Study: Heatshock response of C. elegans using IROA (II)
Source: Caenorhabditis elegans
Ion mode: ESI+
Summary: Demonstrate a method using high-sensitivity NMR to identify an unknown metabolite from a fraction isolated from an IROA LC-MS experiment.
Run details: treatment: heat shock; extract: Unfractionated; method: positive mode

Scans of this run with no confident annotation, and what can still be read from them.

Scan(Title=1, PrecursorMz=361.1621, Charge="1+", RtS=528, CollisionEnergy=40, data=[(67.0544, 42, "C5H7+"), (69.0700, 41, "C5H9+"), (79.0542, 35, "C6H7+"), (81.0700, 54, "C6H9+"), (91.0542, 33, "C7H7+"), (95.0857, 64, "C7H11+"), (107.0855, 38, "C8H11+"), (109.1011, 46, "C8H13+"), (119.0855, 37, "C9H11+"), (127.0730, 112, "C5H12NaO2+"), (251.0467, 37), (275.0887, 266, "C13H16NaO5+ (C5H10O lost)"), (276.0924, 35), (361.1620, 1000, "precursor")])
-> Tentative composition C18H26NaO6+. Estimated probability 0.60.

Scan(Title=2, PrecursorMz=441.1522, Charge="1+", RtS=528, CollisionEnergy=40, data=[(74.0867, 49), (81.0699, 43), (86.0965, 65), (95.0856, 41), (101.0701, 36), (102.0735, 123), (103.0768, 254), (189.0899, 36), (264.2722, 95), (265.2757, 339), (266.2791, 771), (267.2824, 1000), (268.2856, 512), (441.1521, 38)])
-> Ion formula C22H26NaO8+; adduct and structure open. This ion alone may not settle the call. Some main peaks are unassigned, so the spectrum may be mixed.

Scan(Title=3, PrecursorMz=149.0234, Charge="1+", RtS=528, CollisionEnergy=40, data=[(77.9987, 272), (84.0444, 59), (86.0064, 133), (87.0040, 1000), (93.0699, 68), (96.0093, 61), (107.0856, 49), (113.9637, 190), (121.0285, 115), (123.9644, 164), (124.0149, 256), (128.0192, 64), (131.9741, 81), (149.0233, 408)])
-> Tentative composition C8H5O3+. May be an in-source fragment. Some main peaks are unassigned, so the spectrum may be mixed.

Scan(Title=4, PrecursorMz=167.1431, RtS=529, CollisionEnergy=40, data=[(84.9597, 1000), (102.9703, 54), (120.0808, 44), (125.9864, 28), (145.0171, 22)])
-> Ion C11H19O+, likely [M+H]+ of C11H18O; structure open. Some main peaks are unassigned, so the spectrum may be mixed. The spectrum may be mixed.

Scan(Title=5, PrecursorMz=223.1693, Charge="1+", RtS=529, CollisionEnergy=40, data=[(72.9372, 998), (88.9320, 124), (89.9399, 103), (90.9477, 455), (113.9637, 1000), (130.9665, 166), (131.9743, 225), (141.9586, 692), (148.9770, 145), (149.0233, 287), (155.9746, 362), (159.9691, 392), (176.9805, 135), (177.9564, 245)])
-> Tentative composition C14H23O2+. The call may need more than this one scan. Some main peaks are unassigned, so the spectrum may be mixed.

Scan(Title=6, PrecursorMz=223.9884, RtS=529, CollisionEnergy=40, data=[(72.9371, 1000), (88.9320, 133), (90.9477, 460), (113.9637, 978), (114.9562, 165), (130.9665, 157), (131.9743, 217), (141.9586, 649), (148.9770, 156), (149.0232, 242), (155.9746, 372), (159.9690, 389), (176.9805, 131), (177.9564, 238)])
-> Reads as inorganic or metal-containing ion. Estimated probability 0.80. The spectrum may be mixed.

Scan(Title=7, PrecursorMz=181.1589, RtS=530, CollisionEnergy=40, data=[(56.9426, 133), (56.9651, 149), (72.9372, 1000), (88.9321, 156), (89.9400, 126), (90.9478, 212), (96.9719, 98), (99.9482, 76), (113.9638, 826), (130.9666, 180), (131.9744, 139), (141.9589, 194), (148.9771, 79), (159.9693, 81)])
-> Tentative composition C12H21O+. This ion alone may not settle the call. Some main peaks are unassigned, so the spectrum may be mixed. The spectrum may be mixed.

Scan(Title=8, PrecursorMz=163.1119, Charge="1+", RtS=530, CollisionEnergy=40, data=[(81.0700, 92, "C6H9+ (C5H6O lost)"), (82.0139, 102), (93.0701, 62, "C7H9+ (C4H6O lost)"), (95.0857, 98, "C7H11+ (C4H4O lost)"), (100.0245, 216), (105.0337, 458, "C7H5O+ (C4H10 lost)"), (107.0493, 1000, "C7H7O+ (C4H8 lost)"), (107.0856, 136, "C8H11+ (C3H4O lost)"), (108.0527, 71), (121.1011, 77, "C9H13+ (C2H2O lost)"), (127.0680, 96), (135.0806, 394, "C9H11O+ (C2H4 lost)"), (140.0300, 161), (163.1117, 189, "precursor")])
-> Tentative composition C11H15O+. May be an in-source fragment. Estimated probability 0.86. The spectrum may be mixed.

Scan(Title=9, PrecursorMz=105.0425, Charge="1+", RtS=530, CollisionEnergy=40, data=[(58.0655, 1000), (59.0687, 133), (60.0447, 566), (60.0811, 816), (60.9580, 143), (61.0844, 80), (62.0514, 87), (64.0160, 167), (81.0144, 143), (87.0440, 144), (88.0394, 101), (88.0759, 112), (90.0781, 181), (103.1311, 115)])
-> Tentative composition C4H6N2Na+. This ion alone may not settle the call.

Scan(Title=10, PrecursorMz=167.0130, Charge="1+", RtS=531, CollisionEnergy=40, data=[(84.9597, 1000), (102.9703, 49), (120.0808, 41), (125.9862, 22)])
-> Probably not a sample metabolite as such: calcium adduct ion, CaC5H7N2O2+. Estimated probability 0.86.

Scan(Title=11, PrecursorMz=223.0965, Charge="1+", RtS=531, CollisionEnergy=40, data=[(57.0702, 35), (72.9372, 197), (90.9477, 94), (113.9637, 195), (130.9665, 32), (131.9743, 44), (141.9586, 146), (148.9771, 34), (149.0233, 1000, "C8H5O3+ (C4H10O lost)"), (150.0267, 100), (155.9747, 87), (159.9690, 80), (176.9807, 27), (177.9564, 50)])
-> [M+H]+ of C12H14O4; probably Diethyl phthalate, CCOC(=O)c1ccccc1C(=O)OCC or a near isomer. Class: Benzene and substituted derivatives. Estimated probability 0.76.
Structure candidates for C12H14O4 [M+H]+, most likely first: Diethyl phthalate, CCOC(=O)c1ccccc1C(=O)OCC (0.44) | none of these (0.56)

Scan(Title=12, PrecursorMz=266.1517, Charge="1+", RtS=531, CollisionEnergy=40, data=[(57.0702, 586, "C4H9+"), (62.9819, 1000), (67.0544, 434, "C5H7+ (C8H18KNO2 lost)"), (69.0700, 540, "C5H9+ (C8H16KNO2 lost)"), (81.0699, 824, "C6H9+ (C7H16KNO2 lost)"), (83.0856, 376, "C6H11+ (C7H14KNO2 lost)"), (95.0856, 825, "C7H11+ (C6H14KNO2 lost)"), (103.0769, 457), (107.0856, 543, "C8H11+ (C5H14KNO2 lost)"), (109.1014, 435, "C8H13+ (C5H12KNO2 lost)"), (109.1238, 392), (136.0619, 543), (149.0233, 391), (250.1779, 648)])
-> Ion formula C13H25KNO2+; adduct and structure open. Class: Fatty Acyls. This ion alone may not settle the call. Estimated probability 0.97.

Scan(Title=13, PrecursorMz=214.1802, Charge="1+", RtS=531, CollisionEnergy=40, data=[(57.0702, 302, "C4H9+ (C8H15NO2 lost)"), (67.0543, 261, "C5H7+ (C7H17NO2 lost)"), (69.0700, 271, "C5H9+ (C7H15NO2 lost)"), (81.0699, 441, "C6H9+ (C6H15NO2 lost)"), (83.0855, 250, "C6H11+ (C6H13NO2 lost)"), (94.0652, 310, "C6H8N+ (C6H16O2 lost)"), (95.0855, 1000, "C7H11+ (C5H13NO2 lost)"), (109.1012, 299, "C8H13+ (C4H11NO2 lost)"), (119.0604, 385), (125.9642, 314), (130.0100, 218), (149.9405, 235), (155.9747, 250), (212.1181, 284)])
-> Tentative composition C12H24NO2+. Estimated probability 0.87.

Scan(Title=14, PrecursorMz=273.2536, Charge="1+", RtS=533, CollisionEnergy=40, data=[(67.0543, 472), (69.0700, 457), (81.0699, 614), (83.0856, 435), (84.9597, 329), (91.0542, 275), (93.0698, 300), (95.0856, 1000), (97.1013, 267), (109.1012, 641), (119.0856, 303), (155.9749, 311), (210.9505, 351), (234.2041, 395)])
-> By mass alone: 109.1012 C8H13+, 97.1013 C7H13+, 95.0856 C7H11+, 83.0856 C6H11+, 81.0699 C6H9+, 69.0700 C5H9+, 67.0543 C5H7+. Formula candidates: C15H33N2O2+, score 0.46. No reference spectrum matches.

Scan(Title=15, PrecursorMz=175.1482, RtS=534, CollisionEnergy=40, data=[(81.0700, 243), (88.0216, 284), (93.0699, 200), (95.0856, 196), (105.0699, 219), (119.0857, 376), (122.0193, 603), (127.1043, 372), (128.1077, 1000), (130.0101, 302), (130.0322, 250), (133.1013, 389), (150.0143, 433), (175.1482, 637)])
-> Neutral losses: C3H6 to 133.1013, C4H8 to 119.0857. By mass alone: 133.1013 C10H13+, 119.0857 C9H11+, 105.0699 C8H9+, 95.0856 C7H11+, 93.0699 C7H9+, 81.0700 C6H9+. No formula scored well. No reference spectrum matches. The spectrum may be mixed.

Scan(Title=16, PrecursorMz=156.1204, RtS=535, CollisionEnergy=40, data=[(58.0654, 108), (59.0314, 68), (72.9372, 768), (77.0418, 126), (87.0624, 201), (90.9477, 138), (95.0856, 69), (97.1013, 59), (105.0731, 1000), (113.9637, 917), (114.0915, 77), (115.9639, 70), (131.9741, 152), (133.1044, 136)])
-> No formula scored well. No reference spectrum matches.

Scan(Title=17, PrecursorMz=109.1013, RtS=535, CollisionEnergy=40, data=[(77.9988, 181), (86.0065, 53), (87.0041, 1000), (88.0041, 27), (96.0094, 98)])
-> Ion formula C8H13+; adduct and structure open. May be an in-source fragment. Some main peaks are unassigned, so the spectrum may be mixed. The spectrum may be mixed.

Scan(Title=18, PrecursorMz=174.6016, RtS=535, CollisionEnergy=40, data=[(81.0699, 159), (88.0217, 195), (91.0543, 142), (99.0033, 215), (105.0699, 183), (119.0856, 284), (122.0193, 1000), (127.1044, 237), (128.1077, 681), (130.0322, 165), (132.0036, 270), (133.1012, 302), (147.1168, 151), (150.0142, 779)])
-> No formula scored well. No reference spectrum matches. The spectrum may be mixed.

Scan(Title=19, PrecursorMz=244.2272, Charge="1+", RtS=535, CollisionEnergy=40, data=[(57.0702, 390, "C4H9+ (C10H21NO2 lost)"), (67.0544, 292, "C5H7+ (C9H23NO2 lost)"), (69.0700, 1000, "C5H9+ (C9H21NO2 lost)"), (71.0856, 283, "C5H11+ (C9H19NO2 lost)"), (81.0699, 617, "C6H9+ (C8H21NO2 lost)"), (83.0856, 800, "C6H11+ (C8H19NO2 lost)"), (93.0699, 291, "C7H9+ (C7H21NO2 lost)"), (95.0856, 659, "C7H11+ (C7H19NO2 lost)"), (97.0649, 263, "C6H9O+ (C8H21NO lost)"), (97.1012, 569, "C7H13+ (C7H17NO2 lost)"), (107.0855, 453, "C8H11+ (C6H19NO2 lost)"), (109.1013, 409, "C8H13+ (C6H17NO2 lost)"), (121.1012, 519, "C9H13+ (C5H17NO2 lost)"), (135.1169, 421)])
-> Ion C14H30NO2+, likely [M+H]+ of C14H29NO2; structure open. Class: Fatty Acyls. Estimated probability 0.80.

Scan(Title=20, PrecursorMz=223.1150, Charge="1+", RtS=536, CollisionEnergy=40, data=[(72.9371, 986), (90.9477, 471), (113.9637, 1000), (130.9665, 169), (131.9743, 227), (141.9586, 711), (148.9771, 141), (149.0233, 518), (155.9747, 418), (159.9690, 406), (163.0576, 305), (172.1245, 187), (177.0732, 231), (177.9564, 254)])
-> Tentative composition C13H19OS+. The call may need more than this one scan. Some main peaks are unassigned, so the spectrum may be mixed. The spectrum may be mixed.

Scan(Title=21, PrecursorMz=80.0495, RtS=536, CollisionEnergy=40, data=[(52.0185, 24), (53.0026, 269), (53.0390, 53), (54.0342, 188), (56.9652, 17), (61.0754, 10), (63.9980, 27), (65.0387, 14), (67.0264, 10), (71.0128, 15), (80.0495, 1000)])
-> Tentative composition C5H6N+. The call may need more than this one scan.

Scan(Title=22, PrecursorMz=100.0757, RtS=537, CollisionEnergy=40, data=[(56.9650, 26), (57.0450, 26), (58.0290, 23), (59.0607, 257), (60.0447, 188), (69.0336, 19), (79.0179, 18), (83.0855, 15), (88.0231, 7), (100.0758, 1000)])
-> Ion formula C5H10NO+; adduct and structure open.

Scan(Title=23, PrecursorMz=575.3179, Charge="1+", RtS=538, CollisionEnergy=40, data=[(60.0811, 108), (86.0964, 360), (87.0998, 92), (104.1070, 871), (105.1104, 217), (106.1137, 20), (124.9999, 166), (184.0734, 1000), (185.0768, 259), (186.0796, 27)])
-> By mass alone: 104.1070 C5H14NO+, 86.0964 C5H12N+, 60.0811 C3H10N+. Possible markers: 104.1070 (choline). No formula scored well. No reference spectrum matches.

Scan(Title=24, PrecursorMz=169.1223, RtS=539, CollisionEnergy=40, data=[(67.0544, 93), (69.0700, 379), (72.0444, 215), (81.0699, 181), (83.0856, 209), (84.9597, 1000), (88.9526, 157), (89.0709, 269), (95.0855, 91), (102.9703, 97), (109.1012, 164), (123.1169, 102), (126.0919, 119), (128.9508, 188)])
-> Ion C10H17O2+, likely [M+H]+ of C10H16O2; structure open. Some main peaks are unassigned, so the spectrum may be mixed.

Scan(Title=25, PrecursorMz=365.2776, Charge="1+", RtS=540, CollisionEnergy=40, data=[(79.0543, 59, "C6H7+"), (81.0700, 170, "C6H9+"), (95.0855, 88, "C7H11+"), (109.0649, 90, "C7H9O+"), (120.0810, 106, "C8H10N+"), (126.0526, 840, "C4H9NNaO2+"), (146.9818, 378), (164.9927, 76), (240.2322, 1000, "C15H30NO+ (C4H8NNaO2 lost)"), (241.2357, 153), (262.2141, 184, "C15H29NNaO+ (C4H9NO2 lost)"), (265.0807, 149), (307.2719, 650, "C17H36N2NaO+ (C2H2O2 lost)"), (308.2751, 160)])
-> [M+Na]+ of C19H38N2O3; probably Lauramidopropyl betaine, CCCCCCCCCCCC(=O)NCCC[N+](C)(C)CC(=O)[O-] or a near isomer. Class: Carboxylic acids and derivatives. Estimated probability 0.82.
Structure candidates for C19H38N2O3 [M+Na]+, most likely first: Lauramidopropyl betaine, CCCCCCCCCCCC(=O)NCCC[N+](C)(C)CC(=O)[O-] (0.82) | none of these (0.18)

Scan(Title=26, PrecursorMz=199.1694, Charge="1+", RtS=540, CollisionEnergy=40, data=[(57.0702, 345, "C4H9+ (C8H14O2 lost)"), (67.0544, 260, "C5H7+ (C7H16O2 lost)"), (69.0700, 878, "C5H9+ (C7H14O2 lost)"), (74.0965, 416), (81.0700, 693, "C6H9+ (C6H14O2 lost)"), (83.0856, 1000, "C6H11+ (C6H12O2 lost)"), (93.0700, 275, "C7H9+ (C5H14O2 lost)"), (95.0856, 608, "C7H11+ (C5H12O2 lost)"), (97.0649, 263, "C6H9O+ (C6H14O lost)"), (97.1014, 558, "C7H13+ (C5H10O2 lost)"), (107.0856, 490, "C8H11+ (C4H12O2 lost)"), (121.1012, 589, "C9H13+ (C3H10O2 lost)"), (128.9509, 256), (163.1482, 282, "C12H19+ (2 H2O lost)")])
-> Ion C12H23O2+, likely [M+H]+ of C12H22O2; structure open. Estimated probability 0.73.

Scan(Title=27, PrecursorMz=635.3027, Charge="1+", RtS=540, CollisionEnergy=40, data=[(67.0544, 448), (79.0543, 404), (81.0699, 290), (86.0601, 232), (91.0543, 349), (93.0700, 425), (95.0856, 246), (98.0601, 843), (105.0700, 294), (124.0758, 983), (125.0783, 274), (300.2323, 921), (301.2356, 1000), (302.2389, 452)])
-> By mass alone: 124.0758 C7H10NO+, 105.0700 C8H9+, 98.0601 C5H8NO+, 95.0856 C7H11+, 93.0700 C7H9+, 91.0543 C7H7+, 86.0601 C4H8NO+, 81.0699 C6H9+, 79.0543 C6H7+, 67.0544 C5H7+. Possible markers: 91.0543 (benzyl or tropylium). No formula scored well. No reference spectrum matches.

Scan(Title=28, PrecursorMz=193.1589, RtS=541, CollisionEnergy=40, data=[(69.0700, 273, "C5H9+ (C8H12O lost)"), (81.0699, 482, "C6H9+ (C7H12O lost)"), (83.0855, 208, "C6H11+ (C7H10O lost)"), (93.0699, 254, "C7H9+ (C6H12O lost)"), (95.0856, 833, "C7H11+ (C6H10O lost)"), (107.0856, 565, "C8H11+ (C5H10O lost)"), (109.1013, 245, "C8H13+ (C5H8O lost)"), (116.9680, 225), (121.1012, 846, "C9H13+ (C4H8O lost)"), (135.1169, 204, "C10H15+ (C3H6O lost)"), (137.1326, 183, "C10H17+ (C3H4O lost)"), (175.1481, 267, "C13H19+ (H2O lost)"), (177.1638, 1000), (193.1588, 177, "precursor")])
-> Ion formula C13H21O+; adduct and structure open. This ion alone may not settle the call. Estimated probability 0.96.

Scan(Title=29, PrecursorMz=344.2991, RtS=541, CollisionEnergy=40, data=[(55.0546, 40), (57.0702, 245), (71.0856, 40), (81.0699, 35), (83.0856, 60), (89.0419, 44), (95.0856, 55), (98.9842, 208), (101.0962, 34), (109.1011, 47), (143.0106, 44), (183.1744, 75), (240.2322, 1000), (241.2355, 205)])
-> Ion formula C19H39N2O3+; adduct and structure open. Class: Carboxylic acids and derivatives. What was isolated is the M+1 isotope of that ion. Estimated probability 0.98. The spectrum may be mixed.
